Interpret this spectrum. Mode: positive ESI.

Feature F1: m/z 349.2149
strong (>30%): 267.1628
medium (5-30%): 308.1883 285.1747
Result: Formula candidates: C16H33N2O4S+ (59% of fragment height). RT = 89 s

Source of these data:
Species named by the depositors: Homo sapiens/Rattus norvegicus
Method: QTOF positive mode
Dataset: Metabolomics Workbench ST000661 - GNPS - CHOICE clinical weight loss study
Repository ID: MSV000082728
